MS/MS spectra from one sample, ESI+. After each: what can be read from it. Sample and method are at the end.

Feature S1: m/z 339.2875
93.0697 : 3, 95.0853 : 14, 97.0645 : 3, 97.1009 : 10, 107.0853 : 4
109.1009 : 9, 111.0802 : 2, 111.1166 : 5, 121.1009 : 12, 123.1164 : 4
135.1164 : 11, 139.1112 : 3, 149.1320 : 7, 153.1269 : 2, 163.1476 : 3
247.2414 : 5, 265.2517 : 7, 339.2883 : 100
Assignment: C21H39O3+; most likely C21H40O4 as [M+H-H2O]+. No structure assigned. Estimated probability 0.84. Retention 64.1 min.
Peaks:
  93.0697: C7H9+
  95.0853: C7H11+
  97.0645: C6H9O+
  97.1009: C7H13+
  107.0853: C8H11+
  109.1009: C8H13+
  111.0802: C7H11O+
  111.1166: C8H15+
  121.1009: C9H13+
  123.1164: C9H15+
  135.1164: C10H15+
  139.1112: C9H15O+
  149.1320: C11H17+
  153.1269: C10H17O+
  163.1476: C12H19+
  247.2414: C18H31+ (C3H8O3 lost)
  265.2517: C18H33O+ (C3H6O2 lost)
  339.2883: precursor

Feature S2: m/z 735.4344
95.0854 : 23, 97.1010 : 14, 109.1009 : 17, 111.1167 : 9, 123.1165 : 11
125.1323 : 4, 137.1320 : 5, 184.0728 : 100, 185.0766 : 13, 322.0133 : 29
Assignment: By mass alone: 137.1320 C10H17+, 123.1165 C9H15+, 111.1167 C8H15+, 109.1009 C8H13+, 97.1010 C7H13+, 95.0854 C7H11+. Retention 62.0 min.

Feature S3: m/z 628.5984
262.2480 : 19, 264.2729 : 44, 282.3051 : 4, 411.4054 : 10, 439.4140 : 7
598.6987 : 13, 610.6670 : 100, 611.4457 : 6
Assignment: Ion formula C42H78NO2+; adduct and structure open. A better scan would help confirm this. Much of the strong signal is not assigned to this ion. Retention 63.0 min.

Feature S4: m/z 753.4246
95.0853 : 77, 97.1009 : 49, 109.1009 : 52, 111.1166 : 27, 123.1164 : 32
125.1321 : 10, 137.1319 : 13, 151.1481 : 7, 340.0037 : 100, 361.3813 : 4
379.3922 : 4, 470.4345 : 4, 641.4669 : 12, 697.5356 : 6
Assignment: By mass alone: 151.1481 C11H19+, 137.1319 C10H17+, 125.1321 C9H17+, 123.1164 C9H15+, 111.1166 C8H15+, 109.1009 C8H13+, 97.1009 C7H13+, 95.0853 C7H11+. Retention 64.7 min.

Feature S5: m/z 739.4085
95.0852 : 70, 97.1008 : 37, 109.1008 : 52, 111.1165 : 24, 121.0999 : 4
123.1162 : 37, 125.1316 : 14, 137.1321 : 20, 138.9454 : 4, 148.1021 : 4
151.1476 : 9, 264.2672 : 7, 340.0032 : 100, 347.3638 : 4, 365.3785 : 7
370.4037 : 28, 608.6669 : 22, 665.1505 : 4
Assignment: By mass alone: 151.1476 C11H19+, 137.1321 C10H17+, 125.1316 C9H17+, 123.1162 C9H15+, 111.1165 C8H15+, 109.1008 C8H13+, 97.1008 C7H13+, 95.0852 C7H11+. Retention 64.0 min.

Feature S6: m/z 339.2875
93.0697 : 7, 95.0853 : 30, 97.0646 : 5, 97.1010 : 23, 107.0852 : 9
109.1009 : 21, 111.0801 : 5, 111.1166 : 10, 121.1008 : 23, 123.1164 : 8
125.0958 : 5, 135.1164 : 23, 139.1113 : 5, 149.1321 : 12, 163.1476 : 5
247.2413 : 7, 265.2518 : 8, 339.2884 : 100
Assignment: C21H39O3+; most likely C21H40O4 as [M+H-H2O]+. No structure assigned. Estimated probability 0.84. Retention 62.2 min.
Peaks:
  93.0697: C7H9+
  95.0853: C7H11+
  97.0646: C6H9O+
  97.1010: C7H13+
  107.0852: C8H11+
  109.1009: C8H13+
  111.0801: C7H11O+
  111.1166: C8H15+
  121.1008: C9H13+
  123.1164: C9H15+
  125.0958: C8H13O+
  135.1164: C10H15+
  139.1113: C9H15O+
  149.1321: C11H17+
  163.1476: C12H19+
  247.2413: C18H31+ (C3H8O3 lost)
  265.2518: C18H33O+ (C3H6O2 lost)
  339.2884: precursor

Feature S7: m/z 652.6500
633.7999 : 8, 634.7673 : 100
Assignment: Likely inorganic or metal-containing ion. Estimated probability 0.65. Retention 65.1 min.

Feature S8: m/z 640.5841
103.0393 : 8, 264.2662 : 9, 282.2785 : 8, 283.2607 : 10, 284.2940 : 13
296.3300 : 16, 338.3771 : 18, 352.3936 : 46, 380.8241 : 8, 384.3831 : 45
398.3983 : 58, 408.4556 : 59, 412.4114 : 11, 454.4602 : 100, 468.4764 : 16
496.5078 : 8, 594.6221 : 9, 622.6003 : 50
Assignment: Likely the lipid Cer 39:1;O4 (C39H77NO5, [M+H]+). Estimated probability 0.87. Retention 64.3 min.
Peaks:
  103.0393: C4H7O3+
  282.2785: C18H36NO+
  284.2940: C18H38NO+
  296.3300: C20H42N+
  338.3771: C23H48N+
  352.3936: C24H50N+
  384.3831: C24H50NO2+
  398.3983: C25H52NO2+
  408.4556: C28H58N+
  454.4602: C29H60NO2+
  468.4764: C30H62NO2+
  496.5078: C32H66NO2+

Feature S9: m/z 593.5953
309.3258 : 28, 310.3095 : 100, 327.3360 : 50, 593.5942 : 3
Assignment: Likely CCCCCCCCCCCCCCCCCC(=O)NCCNC(=O)CCCCCCCCCCCCCCCCC or a close isomer (C38H76N2O2, [M+H]+). Class: Fatty Acyls. Estimated probability 0.75. Retention 63.4 min.
Peaks:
  309.3258: C20H41N2+
  310.3095: C20H40NO+
  327.3360: C20H43N2O+
  593.5942: precursor
Candidates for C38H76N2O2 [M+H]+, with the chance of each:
  CCCCCCCCCCCCCCCCCC(=O)NCCNC(=O)CCCCCCCCCCCCCCCCC, p=75%
  something else, p=25%

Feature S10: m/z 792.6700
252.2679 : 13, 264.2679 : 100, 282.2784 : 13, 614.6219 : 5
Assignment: Likely the lipid HexCer 42:2;O2 (C48H91NO8, [M+H-H2O]+). Estimated probability 0.82. Retention 62.1 min.
Peaks:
  252.2679: C17H34N+
  264.2679: C18H34N+
  282.2784: C18H36NO+
  614.6219: C42H80NO+

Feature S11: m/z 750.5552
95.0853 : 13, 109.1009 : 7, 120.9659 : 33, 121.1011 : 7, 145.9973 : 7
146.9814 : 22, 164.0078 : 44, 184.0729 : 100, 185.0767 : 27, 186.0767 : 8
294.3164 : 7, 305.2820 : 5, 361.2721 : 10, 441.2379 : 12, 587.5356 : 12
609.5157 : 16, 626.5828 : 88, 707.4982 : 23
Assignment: By mass alone: 121.1011 C9H13+, 109.1009 C8H13+, 95.0853 C7H11+. Retention 61.9 min.

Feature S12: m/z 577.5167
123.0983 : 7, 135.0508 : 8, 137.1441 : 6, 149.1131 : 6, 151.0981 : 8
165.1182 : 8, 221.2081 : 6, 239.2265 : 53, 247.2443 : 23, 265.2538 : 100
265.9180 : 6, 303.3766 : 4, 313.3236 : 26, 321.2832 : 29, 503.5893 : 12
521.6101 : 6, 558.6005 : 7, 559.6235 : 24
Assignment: Ion formula C37H69O4+; adduct and structure open. A better scan would help confirm this. Retention 62.0 min.

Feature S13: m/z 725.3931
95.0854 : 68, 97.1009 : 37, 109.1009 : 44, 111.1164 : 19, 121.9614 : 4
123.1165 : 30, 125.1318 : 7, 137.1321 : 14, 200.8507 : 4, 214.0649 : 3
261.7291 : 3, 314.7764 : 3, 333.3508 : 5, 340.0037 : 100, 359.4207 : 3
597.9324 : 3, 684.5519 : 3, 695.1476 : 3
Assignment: By mass alone: 137.1321 C10H17+, 125.1318 C9H17+, 123.1165 C9H15+, 111.1164 C8H15+, 109.1009 C8H13+, 97.1009 C7H13+, 95.0854 C7H11+. Retention 63.0 min.

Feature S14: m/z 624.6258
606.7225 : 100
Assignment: Ion formula C40H82NO3+; adduct and structure open. A better scan would help confirm this. Much of the strong signal is not assigned to this ion. Retention 65.0 min.

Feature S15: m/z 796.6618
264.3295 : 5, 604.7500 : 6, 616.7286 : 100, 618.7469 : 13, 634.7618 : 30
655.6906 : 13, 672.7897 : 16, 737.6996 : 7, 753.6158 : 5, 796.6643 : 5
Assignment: Ion formula C47H90NO8+; adduct and structure open. A better scan would help confirm this. Much of the strong signal is not assigned to this ion. Retention 62.7 min.

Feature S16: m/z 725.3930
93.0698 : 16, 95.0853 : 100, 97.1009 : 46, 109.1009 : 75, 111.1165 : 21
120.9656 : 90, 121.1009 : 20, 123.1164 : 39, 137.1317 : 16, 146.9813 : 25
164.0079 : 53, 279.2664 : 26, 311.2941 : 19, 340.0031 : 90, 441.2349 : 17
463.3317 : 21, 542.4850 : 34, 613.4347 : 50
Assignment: By mass alone: 137.1317 C10H17+, 123.1164 C9H15+, 121.1009 C9H13+, 111.1165 C8H15+, 109.1009 C8H13+, 97.1009 C7H13+, 95.0853 C7H11+, 93.0698 C7H9+. Retention 64.2 min.

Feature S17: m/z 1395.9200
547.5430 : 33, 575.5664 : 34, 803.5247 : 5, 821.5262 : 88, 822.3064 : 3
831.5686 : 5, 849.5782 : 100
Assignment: Tentative composition C75H138NaO17P2+. A better scan would help confirm this. Much of the strong signal is not assigned to this ion. Retention 65.3 min.

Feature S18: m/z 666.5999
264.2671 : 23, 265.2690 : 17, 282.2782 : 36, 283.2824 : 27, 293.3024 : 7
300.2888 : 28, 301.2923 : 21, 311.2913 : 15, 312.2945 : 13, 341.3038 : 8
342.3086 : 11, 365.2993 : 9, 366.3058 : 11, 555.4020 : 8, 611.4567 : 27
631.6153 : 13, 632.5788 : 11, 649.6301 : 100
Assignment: Ion formula C41H80NO5+; adduct and structure open. Much of the strong signal is not assigned to this ion. Retention 64.5 min.

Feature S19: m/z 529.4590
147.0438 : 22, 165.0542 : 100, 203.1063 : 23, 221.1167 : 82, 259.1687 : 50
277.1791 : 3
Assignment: [M+H]+ of C35H60O3; a weak lead is CCCCCCCCCCCCCCCCCCOC(=O)C=Cc1cc(C(C)(C)C)c(O)c(C(C)(C)C)c1 or something close to it. Estimated probability 0.70. Retention 63.9 min.
Peaks:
  147.0438: C9H7O2+
  165.0542: C9H9O3+
  203.1063: C13H15O2+
  221.1167: C13H17O3+
  259.1687: C17H23O2+
Candidates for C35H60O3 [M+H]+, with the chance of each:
  CCCCCCCCCCCCCCCCCCOC(=O)C=Cc1cc(C(C)(C)C)c(O)c(C(C)(C)C)c1, p=70%
  something else, p=30%

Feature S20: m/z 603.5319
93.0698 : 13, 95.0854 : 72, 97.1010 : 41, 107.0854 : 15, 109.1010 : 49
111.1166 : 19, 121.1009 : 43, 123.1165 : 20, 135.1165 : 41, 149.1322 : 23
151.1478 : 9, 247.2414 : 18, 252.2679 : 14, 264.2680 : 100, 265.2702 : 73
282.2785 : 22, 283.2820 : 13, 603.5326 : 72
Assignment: Ion formula C39H71O4+; adduct and structure open. A better scan would help confirm this. Estimated probability 0.92. Retention 62.3 min.
Peaks:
  93.0698: C7H9+
  95.0854: C7H11+
  97.1010: C7H13+
  107.0854: C8H11+
  109.1010: C8H13+
  111.1166: C8H15+
  121.1009: C9H13+
  123.1165: C9H15+
  135.1165: C10H15+
  149.1322: C11H17+
  151.1478: C11H19+
  247.2414: C18H31+
  603.5326: precursor

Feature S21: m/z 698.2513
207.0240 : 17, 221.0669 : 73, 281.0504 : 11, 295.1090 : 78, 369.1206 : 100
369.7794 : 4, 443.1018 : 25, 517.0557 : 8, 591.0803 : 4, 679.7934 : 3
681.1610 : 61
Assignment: Likely siloxane background ion. A better scan would help confirm this. Estimated probability 0.93. Retention 64.3 min.

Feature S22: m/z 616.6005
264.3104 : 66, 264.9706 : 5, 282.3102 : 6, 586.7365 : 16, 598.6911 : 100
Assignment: Ion formula C41H78NO2+; adduct and structure open. A better scan would help confirm this. Much of the strong signal is not assigned to this ion. Retention 63.5 min.

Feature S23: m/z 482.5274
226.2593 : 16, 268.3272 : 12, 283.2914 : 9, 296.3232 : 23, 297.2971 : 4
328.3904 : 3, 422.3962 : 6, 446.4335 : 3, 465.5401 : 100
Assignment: Ion formula C32H68NO+; adduct and structure open. A better scan would help confirm this. Much of the strong signal is not assigned to this ion. Retention 62.8 min.

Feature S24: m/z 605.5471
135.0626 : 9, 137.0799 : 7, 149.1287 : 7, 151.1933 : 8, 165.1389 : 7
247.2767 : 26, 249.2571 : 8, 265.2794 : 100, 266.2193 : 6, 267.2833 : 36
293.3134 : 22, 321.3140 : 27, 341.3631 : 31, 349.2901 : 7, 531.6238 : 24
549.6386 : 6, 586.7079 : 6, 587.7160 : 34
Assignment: Tentative composition C39H73O4+. Retention 64.1 min.

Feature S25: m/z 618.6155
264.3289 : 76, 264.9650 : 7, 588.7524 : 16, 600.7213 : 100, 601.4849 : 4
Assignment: Ion formula C41H80NO2+; adduct and structure open. A better scan would help confirm this. Much of the strong signal is not assigned to this ion. Retention 65.3 min.

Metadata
Organism or sample type: Homo sapiens
Acquired on: LTQ Orbitrap Velos
Material: primary human airway epithelial cells
Method: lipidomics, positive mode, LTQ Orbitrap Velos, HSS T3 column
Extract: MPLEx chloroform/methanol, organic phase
Treatment: mock infection
Time: 12 h
Dataset: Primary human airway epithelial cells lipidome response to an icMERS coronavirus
